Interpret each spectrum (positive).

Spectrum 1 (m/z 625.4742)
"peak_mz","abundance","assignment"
"60.0449","15","C2H6NO+"
"84.0809","24","C5H10N+"
"97.1011","12","C7H13+"
"106.0498","51","C3H8NO3+"
"109.1010","12","C8H13+"
"115.0863","15","C5H11N2O+"
"123.1164","12","C9H15+"
"129.1018","24","C6H13N2O+"
"135.1162","11","C10H15+"
"145.0600","100","C5H9N2O3+"
"219.2099","22","C16H27+"
"237.2202","35","C16H29O+"
"266.2465","68","C17H32NO+"
"294.2413","38","C18H32NO2+"
"312.2519","12","C18H34NO3+"
"381.2728","35","C21H37N2O4+"
"383.3257","12","C22H43N2O3+"
"399.2835","19","C21H39N2O5+"
Result: [M+H]+ of C35H64N2O7; a weak lead is CCCCCC=CCCCCCCCC(=O)OC(CCCCCCC)CCCCCCC(=O)NCC(=O)NC(CO)C(=O)O or something close to it. Likely class: Carboxylic acids and derivatives. Elutes at 1587 s.
Structure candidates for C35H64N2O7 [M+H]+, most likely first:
0.08 CCCCCC=CCCCCCCCC(=O)OC(CCCCCCC)CCCCCCC(=O)NCC(=O)NC(CO)C(=O)O
0.07 CCCCC=CCCCCCCCC(=O)OC(CCCCCCCC)CCCCCCC(=O)NCC(=O)NC(CO)C(=O)O
0.03 CC(C)CCCCCCCC=CCCC(=O)OC(CCCCCCCCCC(C)C)CC(=O)NCC(=O)NC(CO)C(=O)O (in silico)
0.82 not listed

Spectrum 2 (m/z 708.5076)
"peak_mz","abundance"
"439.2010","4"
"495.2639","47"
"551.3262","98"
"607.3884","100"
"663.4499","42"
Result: Candidate ion formulas, none certain: C44H71NO4P+ 0.16. Elutes at 1589 s.

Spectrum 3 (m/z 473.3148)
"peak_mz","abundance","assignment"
"305.1277","15",""
"361.1907","100","C21H30O3P+"
"417.2537","14","C25H38O3P+"
Result: Ion formula probably C29H46O3P+. Elutes at 1589 s.
Structure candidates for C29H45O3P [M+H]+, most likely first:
0.30 CC(C)(C)c1ccc(OP(C)(=O)Oc2ccc(C(C)(C)C)cc2C(C)(C)C)c(C(C)(C)C)c1
0.11 bis(2,4-ditert-butylphenyl) methyl phosphite, COP(Oc1ccc(C(C)(C)C)cc1C(C)(C)C)Oc1ccc(C(C)(C)C)cc1C(C)(C)C
0.04 Cc1cc(C(C)(C)C)c(OP(O)Oc2ccc(C(C)(C)C)cc2C(C)(C)C)c(C(C)(C)C)c1
0.03 Cc1cc(C(C)(C)C)cc(C(C)(C)C)c1OP(O)Oc1ccc(C(C)(C)C)cc1C(C)(C)C
0.52 not listed

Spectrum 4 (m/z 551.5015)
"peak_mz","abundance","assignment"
"57.0704","41","C4H9+"
"67.0545","8","C5H7+"
"69.0703","20","C5H9+"
"71.0859","31","C5H11+"
"81.0700","29","C6H9+"
"83.0857","23","C6H11+"
"85.1013","17","C6H13+"
"95.0855","39","C7H11+"
"97.1011","22","C7H13+"
"109.1009","25","C8H13+"
"111.1166","10","C8H15+"
"123.1163","14","C9H15+"
"137.1320","8","C10H17+"
"345.1594","8",""
"383.1384","17",""
"439.2012","50",""
"495.2638","100",""
"551.5004","21","precursor"
Result: The ion is C35H67O4+. Elutes at 1589 s.

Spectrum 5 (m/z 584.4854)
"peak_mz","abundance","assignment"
"67.0834","3",""
"67.0868","11",""
"69.0704","4",""
"76.0396","100","C2H6NO2+"
"81.0701","4",""
"83.0857","12","C6H11+"
"89.0602","3",""
"95.0853","5","C7H11+"
"97.1013","5","C7H13+"
"109.1009","5","C8H13+"
"115.0863","20",""
"121.1012","10","C9H13+"
"135.1163","9","C10H15+"
"149.1316","9","C11H17+"
"219.2102","4",""
"233.2263","4","C17H29+"
"312.2534","10","C18H34NO3+"
"326.2681","11","C19H36NO3+"
Result: Ion C34H66NO6+, likely [M+H]+ of C34H65NO6; structure open. Elutes at 1593 s.
Structure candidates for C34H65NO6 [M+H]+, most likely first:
0.12 CC(C)CCCCCCCCCCCC(CC(=O)NCC(=O)O)OC(=O)CC(O)CCCCCCCCCC(C)C (in silico)
0.88 not listed

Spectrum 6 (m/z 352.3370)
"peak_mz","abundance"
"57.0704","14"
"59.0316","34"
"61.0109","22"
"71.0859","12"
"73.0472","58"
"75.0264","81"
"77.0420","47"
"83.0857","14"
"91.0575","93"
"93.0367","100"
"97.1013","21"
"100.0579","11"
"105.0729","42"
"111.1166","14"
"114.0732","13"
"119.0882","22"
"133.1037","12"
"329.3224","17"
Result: Small ions: 111.1166 C8H15+, 97.1013 C7H13+, 83.0857 C6H11+, 71.0859 C5H11+, 57.0704 C4H9+. Elutes at 1593 s.

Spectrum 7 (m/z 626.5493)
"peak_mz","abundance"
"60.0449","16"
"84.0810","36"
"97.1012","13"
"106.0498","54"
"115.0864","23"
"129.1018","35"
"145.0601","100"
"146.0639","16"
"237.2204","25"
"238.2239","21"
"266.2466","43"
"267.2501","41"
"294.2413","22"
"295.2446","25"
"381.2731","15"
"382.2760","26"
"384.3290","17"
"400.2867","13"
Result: [M+H]+ of C37H72N2O5; a weak lead is 5-amino-2-(9-tridecanoyloxynonadecanoylamino)pentanoic acid, CCCCCCCCCCCCC(=O)OC(CCCCCCCCCC)CCCCCCCC(=O)NC(CCCN)C(=O)O or something close to it. Likely class: Carboxylic acids and derivatives. The selected precursor is its M+1 isotope peak. Elutes at 1593 s.

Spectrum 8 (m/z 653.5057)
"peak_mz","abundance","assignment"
"60.0449","16","C2H6NO+"
"81.0701","10","C6H9+"
"83.0856","10","C6H11+"
"95.0854","14","C7H11+"
"97.1012","19","C7H13+"
"106.0497","48","C3H8NO3+"
"111.1165","10","C8H15+"
"115.0863","14","C5H11N2O+"
"135.1165","10","C10H15+"
"145.0601","100","C5H9N2O3+"
"233.2257","20","C17H29+"
"251.2359","26","C17H31O+"
"280.2621","57","C18H34NO+"
"283.1193","9",""
"308.2568","33","C19H34NO2+"
"326.2686","10","C19H36NO3+"
"395.2880","35",""
"413.2981","18",""
Result: [M+H]+ of C37H68N2O7; a weak lead is CCCCCC=CCCCCCCCC(=O)OC(CCCCCCCC)CCCCCCCC(=O)NCC(=O)NC(CO)C(=O)O or something close to it. Likely class: Carboxylic acids and derivatives. Elutes at 1594 s.
Structure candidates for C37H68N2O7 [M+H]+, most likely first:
0.30 CC(C)CCCCCCCC=CCCC(=O)OC(CCCCCCCCCCCC(C)C)CC(=O)NCC(=O)NC(CO)C(=O)O
0.08 CCCCCC=CCCCCCCCC(=O)OC(CCCCCCCC)CCCCCCCC(=O)NCC(=O)NC(CO)C(=O)O
0.62 not listed

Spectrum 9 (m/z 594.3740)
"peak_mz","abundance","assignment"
"57.0704","5","C4H9+"
"67.0546","7","C5H7+"
"70.0654","11","C4H8N+"
"76.0396","5","C2H6NO2+"
"81.0700","15","C6H9+"
"83.0857","7","C6H11+"
"95.0855","8","C7H11+"
"97.1014","6","C7H13+"
"109.1011","21","C8H13+"
"115.0863","71",""
"116.0900","10",""
"173.1164","11","C9H17O3+"
"184.0725","100","C5H15NO4P+"
"311.2929","5","C20H39O2+"
"334.2914","5",""
"351.2981","5",""
"352.3045","9",""
"453.3550","57","C27H49O5+"
Result: Ion formula probably C29H57NO9P+. Elutes at 1595 s.

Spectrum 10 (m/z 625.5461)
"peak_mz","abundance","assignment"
"60.0449","17","C2H6NO+"
"83.0857","13","C6H11+"
"84.0809","47","C5H10N+"
"97.1012","14","C7H13+"
"106.0497","53","C3H8NO3+"
"109.1010","13","C8H13+"
"115.0863","32","C5H11N2O+"
"123.1164","13","C9H15+"
"129.1017","49","C6H13N2O+"
"145.0600","100","C5H9N2O3+"
"219.2096","22","C16H27+"
"237.2201","41","C16H29O+"
"266.2465","74","C17H32NO+"
"294.2411","37","C18H32NO2+"
"312.2511","15",""
"381.2728","33",""
"383.3251","28","C22H43N2O3+"
"399.2838","18","C21H39N2O5+"
Result: [M+H]+ of C37H72N2O5; a weak lead is CCCCCCCCCCCCCCCC(=O)OC(CCCCCCCC)CCCCCCC(=O)NC(CCCN)C(=O)O or something close to it. Elutes at 1598 s.

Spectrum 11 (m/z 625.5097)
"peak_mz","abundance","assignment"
"60.0449","18","C2H6NO+"
"84.0809","54","C5H10N+"
"97.1011","14","C7H13+"
"106.0497","52","C3H8NO3+"
"115.0863","37","C5H11N2O+"
"129.1017","66","C6H13N2O+"
"130.0857","12","C6H12NO2+"
"145.0601","100","C5H9N2O3+"
"147.1120","13","C6H15N2O2+"
"219.2096","21","C16H27+"
"237.2202","43","C16H29O+"
"266.2465","67","C17H32NO+"
"294.2413","40","C18H32NO2+"
"312.2518","14","C18H34NO3+"
"381.2727","34","C21H37N2O4+"
"383.3251","31","C22H43N2O3+"
"399.2833","17","C21H39N2O5+"
"401.3356","15","C22H45N2O4+"
Result: Ion formula probably C36H69N2O6+. This scan alone may not settle the call. Elutes at 1601 s.

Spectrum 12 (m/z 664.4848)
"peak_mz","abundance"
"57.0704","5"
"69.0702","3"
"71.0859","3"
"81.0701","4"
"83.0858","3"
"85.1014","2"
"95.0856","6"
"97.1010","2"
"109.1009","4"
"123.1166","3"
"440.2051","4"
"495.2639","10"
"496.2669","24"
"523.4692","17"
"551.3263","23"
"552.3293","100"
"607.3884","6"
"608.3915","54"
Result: Ion formula probably C35H71NO8P+. This scan alone may not settle the call. Much of the strong signal is not assigned to this ion. Elutes at 1601 s.

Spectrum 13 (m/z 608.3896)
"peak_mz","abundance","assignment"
"57.0704","21","C4H9+"
"67.0546","12","C5H7+"
"69.0702","8","C5H9+"
"71.0858","17","C5H11+"
"81.0701","17","C6H9+"
"83.0857","25","C6H11+"
"85.1013","13","C6H13+"
"95.0855","30","C7H11+"
"97.1011","23","C7H13+"
"109.1010","46","C8H13+"
"111.1166","6","C8H15+"
"123.1164","19","C9H15+"
"145.0600","35",""
"173.1165","8","C9H17O3+"
"184.0725","18","C5H15NO4P+"
"197.1890","8","C13H25O+"
"467.4141","100",""
"552.3306","7","C26H51NO9P+"
Result: Ion formula probably C30H59NO9P+. Likely class: Glycerophospholipids. This scan alone may not settle the call. Elutes at 1602 s.

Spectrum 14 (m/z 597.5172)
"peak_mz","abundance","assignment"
"70.0655","29","C4H8N+"
"74.0967","4","C4H12N+"
"115.0863","100","C5H11N2O+"
"116.0704","7","C5H10NO2+"
"133.0964","4","C5H13N2O2+"
"141.0650","2",""
"159.0756","3",""
"319.2724","7",""
"333.2884","3",""
"337.2833","15","C20H37N2O2+"
"338.2673","8","C20H36NO3+"
"351.2985","7",""
"352.2840","3",""
"355.2938","8","C20H39N2O3+"
"357.3094","3",""
"369.3097","4",""
Result: Ion C35H69N2O5+, likely [M+H]+ of C35H68N2O5; structure open. Likely class: Carboxylic acids and derivatives. Elutes at 1603 s.
Structure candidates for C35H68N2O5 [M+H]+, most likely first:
0.10 CCCCCCCCCCCCC(CC(=O)NC(CCCN)C(=O)O)OC(=O)CCCCCCCCCCCC(C)C (in silico)
0.05 CC(C)CCCCCCCCCCCC(=O)OC(CCCCCCCCCC(C)C)CC(=O)NC(CCCN)C(=O)O (in silico)
0.03 CCCCCCCCCCCCCCC(=O)OC(CCCCCCC)CCCCCCC(=O)NC(CCCN)C(=O)O
0.03 5-amino-2-(9-undecanoyloxynonadecanoylamino)pentanoic acid, CCCCCCCCCCC(=O)OC(CCCCCCCCCC)CCCCCCCC(=O)NC(CCCN)C(=O)O
0.79 not listed

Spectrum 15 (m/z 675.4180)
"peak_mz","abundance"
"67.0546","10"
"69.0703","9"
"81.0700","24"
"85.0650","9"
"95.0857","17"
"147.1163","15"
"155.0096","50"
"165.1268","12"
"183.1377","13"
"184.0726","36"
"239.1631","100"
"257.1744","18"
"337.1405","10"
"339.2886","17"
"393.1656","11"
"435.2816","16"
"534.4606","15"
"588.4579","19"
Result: Small ions: 165.1268 C11H17O+, 147.1163 C11H15+, 95.0857 C7H11+, 85.0650 C5H9O+, 81.0700 C6H9+, 69.0703 C5H9+, 67.0546 C5H7+. Elutes at 1604 s.

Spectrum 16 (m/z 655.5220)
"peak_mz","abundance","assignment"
"60.0449","21","C2H6NO+"
"81.0699","11","C6H9+"
"83.0858","13","C6H11+"
"95.0855","13","C7H11+"
"97.1010","15","C7H13+"
"106.0497","65","C3H8NO3+"
"115.0863","24","C5H11N2O+"
"137.1318","9","C10H17+"
"145.0601","100","C5H9N2O3+"
"163.0702","10","C5H11N2O4+"
"233.2253","31","C17H29+"
"251.2362","25","C17H31O+"
"280.2620","74","C18H34NO+"
"298.2723","15",""
"308.2565","37",""
"326.2674","17","C19H36NO3+"
"395.2884","36","C22H39N2O4+"
"413.3001","21","C22H41N2O5+"
Result: Ion C37H71N2O7+, likely [M+H]+ of C37H70N2O7; structure open. Elutes at 1605 s.
Structure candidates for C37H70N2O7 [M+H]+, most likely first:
0.30 CC(C)CCCCCCCCCCCC(=O)OC(CCCCCCCCCCCC(C)C)CC(=O)NCC(=O)NC(CO)C(=O)O
0.03 NAGlySer 15:0/17:0, CCCCCCCCCCCCCCC(=O)OC(CCCCCCCC)CCCCCCCC(=O)NCC(=O)NC(CO)C(=O)O
0.67 not listed

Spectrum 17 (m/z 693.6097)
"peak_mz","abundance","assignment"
"67.0546","5","C5H7+"
"69.0703","5","C5H9+"
"70.0654","28","C4H8N+"
"81.0700","20","C6H9+"
"83.0856","12","C6H11+"
"95.0856","20","C7H11+"
"97.1012","8","C7H13+"
"109.1011","8","C8H13+"
"115.0864","100","C5H11N2O+"
"116.0703","7","C5H10NO2+"
"121.1006","4","C9H13+"
"129.1017","18","C6H13N2O+"
"184.0729","11","C9H12O4+•"
"361.3193","9","C23H41N2O+"
"379.3327","17","C23H43N2O2+"
"380.3133","11",""
"521.4178","20","C32H57O5+"
"552.4997","24","C34H66NO4+"
Result: Ion C42H81N2O5+, likely [M+H]+ of C42H80N2O5; structure open. Likely class: Carboxylic acids and derivatives. Elutes at 1605 s.
Structure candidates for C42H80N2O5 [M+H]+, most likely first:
0.10 CCCCCCCCCC=CCCCCCCCC(=O)OC(CCCCCCCCC)CCCCCCCC(=O)NC(CCCN)C(=O)O
0.90 not listed

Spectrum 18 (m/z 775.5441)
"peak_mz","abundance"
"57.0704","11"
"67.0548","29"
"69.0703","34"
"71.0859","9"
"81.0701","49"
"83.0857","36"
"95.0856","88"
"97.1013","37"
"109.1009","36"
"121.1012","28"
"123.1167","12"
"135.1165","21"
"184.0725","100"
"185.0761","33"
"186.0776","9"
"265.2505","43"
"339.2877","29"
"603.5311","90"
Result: Small ions: 135.1165 C10H15+, 123.1167 C9H15+, 121.1012 C9H13+, 109.1009 C8H13+, 97.1013 C7H13+, 95.0856 C7H11+, 83.0857 C6H11+, 81.0701 C6H9+, 71.0859 C5H11+, 69.0703 C5H9+, 67.0548 C5H7+, 57.0704 C4H9+. Elutes at 1607 s.

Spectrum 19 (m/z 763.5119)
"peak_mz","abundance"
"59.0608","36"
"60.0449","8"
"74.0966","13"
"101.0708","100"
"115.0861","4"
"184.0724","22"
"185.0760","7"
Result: Small ions: 101.0708 C4H9N2O+, 74.0966 C4H12N+, 60.0449 C2H6NO+, 59.0608 C2H7N2+. Elutes at 1608 s.

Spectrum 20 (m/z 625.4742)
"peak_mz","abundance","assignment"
"60.0449","16","C2H6NO+"
"84.0809","89","C5H10N+"
"97.1012","15","C7H13+"
"106.0497","55","C3H8NO3+"
"115.0863","43","C5H11N2O+"
"129.1017","100","C6H13N2O+"
"130.0858","21","C6H12NO2+"
"145.0601","99","C5H9N2O3+"
"147.1121","22","C6H15N2O2+"
"219.2097","22","C16H27+"
"237.2200","39","C16H29O+"
"266.2465","68","C17H32NO+"
"294.2412","36","C18H32NO2+"
"365.3140","14",""
"381.2728","34","C21H37N2O4+"
"383.3252","54","C22H43N2O3+"
"399.2834","17","C21H39N2O5+"
"401.3356","20","C22H45N2O4+"
Result: [M+H]+ of C35H64N2O7; a weak lead is CCCCCC=CCCCCCCCC(=O)OC(CCCCCCC)CCCCCCC(=O)NCC(=O)NC(CO)C(=O)O or something close to it. Elutes at 1608 s.
Structure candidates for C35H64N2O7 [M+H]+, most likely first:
0.08 CCCCCC=CCCCCCCCC(=O)OC(CCCCCCC)CCCCCCC(=O)NCC(=O)NC(CO)C(=O)O
0.07 CCCCC=CCCCCCCCC(=O)OC(CCCCCCCC)CCCCCCC(=O)NCC(=O)NC(CO)C(=O)O
0.03 CC(C)CCCCCCCC=CCCC(=O)OC(CCCCCCCCCC(C)C)CC(=O)NCC(=O)NC(CO)C(=O)O (in silico)
0.82 not listed

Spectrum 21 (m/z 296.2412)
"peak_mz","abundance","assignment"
"57.0339","2",""
"58.9793","2",""
"59.0496","100","C3H7O+"
"71.9038","2",""
"87.0440","2",""
"89.0599","9","C4H9O2+"
"117.0906","39","C6H13O2+"
"133.0858","2",""
"149.0678","2",""
"175.1321","5",""
"234.9489","2",""
"251.1839","16","C12H27O5+"
"261.7532","2",""
Result: Ion C14H34NO5+, likely [M+NH4]+ of C14H30O5; structure open. Elutes at 1608 s.
Structure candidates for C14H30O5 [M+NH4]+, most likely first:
0.27 CCOCC(C)OCC(C)OCC(C)OCC(C)O
0.08 2-[2-[2-(2-ethoxypropoxy)propoxy]propoxy]propan-1-ol, CCOC(C)COC(C)COC(C)COC(C)CO
0.03 CCOCCCOCCCOCCCOCCCO (in silico)
0.62 not listed

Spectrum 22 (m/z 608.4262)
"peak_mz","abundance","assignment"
"57.0704","22","C4H9+"
"67.0546","10","C5H7+"
"69.0703","9","C5H9+"
"71.0859","22","C5H11+"
"81.0701","16","C6H9+"
"83.0857","26","C6H11+"
"85.1014","14","C6H13+"
"95.0856","31","C7H11+"
"97.1012","22","C7H13+"
"109.1010","49","C8H13+"
"111.1166","7","C8H15+"
"123.1165","20","C9H15+"
"145.0601","26",""
"173.1166","8","C9H17O3+"
"184.0725","16","C5H15NO4P+"
"197.1891","8","C13H25O+"
"467.4149","100",""
"552.3289","8",""
Result: The ion is C31H63NO8P+. Likely class: Glycerophospholipids. Elutes at 1609 s.

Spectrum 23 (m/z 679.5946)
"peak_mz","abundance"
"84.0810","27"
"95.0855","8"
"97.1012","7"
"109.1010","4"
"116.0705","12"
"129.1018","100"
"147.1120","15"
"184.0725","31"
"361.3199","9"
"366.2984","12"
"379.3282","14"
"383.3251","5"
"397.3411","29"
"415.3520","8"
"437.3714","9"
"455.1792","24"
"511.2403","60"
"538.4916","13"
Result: Small ions: 147.1120 C6H15N2O2+, 129.1018 C6H13N2O+, 116.0705 C5H10NO2+, 97.1012 C7H13+, 95.0855 C7H11+, 84.0810 C5H10N+. Elutes at 1610 s.

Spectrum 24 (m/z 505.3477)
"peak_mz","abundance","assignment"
"67.1008","11",""
"81.0702","3","C6H9+"
"83.9199","2",""
"86.0966","2",""
"95.0853","3","C7H11+"
"195.0984","26","C9H16NaO3+"
"251.1244","10","C12H20NaO4+"
"299.1817","6","C14H28NaO5+"
"311.2567","11","C19H35O3+"
"349.1654","4",""
"418.4272","2",""
"505.3508","100","precursor"
Result: Ion C28H50NaO6+, likely [M+Na]+ of C28H50O6; structure open. Elutes at 1611 s.

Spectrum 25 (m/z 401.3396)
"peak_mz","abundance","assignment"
"57.0704","4","C4H9+"
"71.0858","3","C5H11+"
"81.0701","10","C6H9+"
"83.0856","4","C6H11+"
"95.0856","5","C7H11+"
"109.1011","3","C8H13+"
"135.1166","2","C10H15+"
"175.1116","5","C12H15O+"
"219.2100","2","C16H27+"
"344.2466","2",""
"345.1619","2",""
"345.2410","24",""
"348.3851","2",""
"352.6799","3",""
"365.3194","10","C27H41+"
"380.1535","2",""
"383.3286","13","C27H43O+"
"401.3398","100","precursor"
Result: The ion is C27H45O2+. Likely class: Steroids and steroid derivatives. Elutes at 1611 s.

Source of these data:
Source: Maribacter dokdonensis
Instrument: Q Exactive Plus
Preparation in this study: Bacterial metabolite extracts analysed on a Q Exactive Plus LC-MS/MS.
Material: bacterial metabolite extract
Setting: Wadden Sea isolate
Data set: microbeMASST submission MPI Bremen
